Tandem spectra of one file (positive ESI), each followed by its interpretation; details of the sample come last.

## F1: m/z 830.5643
146.9819:55[C2H5NaO4P+] 515.2539:4 625.5194:24[C41H69O4+] 647.5014:100 648.5060:10 771.4945:19[C43H73NaO8P+ (loss of C3H9N)] 830.5680:5[precursor]
ID: Ion C46H82NNaO8P+, likely [M+Na]+ of C46H82NO8P; structure open. Likely class: Glycerophospholipids. Eluted at 18.8 min.

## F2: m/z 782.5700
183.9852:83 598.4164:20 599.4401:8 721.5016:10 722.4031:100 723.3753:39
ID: Best ion formula, uncertain: C44H81NO8P+. A better scan would help confirm this. Some main peaks are unassigned, so the spectrum may be mixed. Eluted at 19.2 min.

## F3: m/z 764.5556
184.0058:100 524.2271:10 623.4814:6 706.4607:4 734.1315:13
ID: Best ion formula, uncertain: C44H79NO7P+. A better scan would help confirm this. Eluted at 18.3 min.

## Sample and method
Sample origin: Homo sapiens
Instrument: LTQ Velos ETD
Study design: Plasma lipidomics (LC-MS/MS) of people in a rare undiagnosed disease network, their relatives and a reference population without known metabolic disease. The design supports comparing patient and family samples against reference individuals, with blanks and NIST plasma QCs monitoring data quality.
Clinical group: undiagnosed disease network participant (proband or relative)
Method: LC-MS/MS lipidomics positive mode
Material: blood plasma
Data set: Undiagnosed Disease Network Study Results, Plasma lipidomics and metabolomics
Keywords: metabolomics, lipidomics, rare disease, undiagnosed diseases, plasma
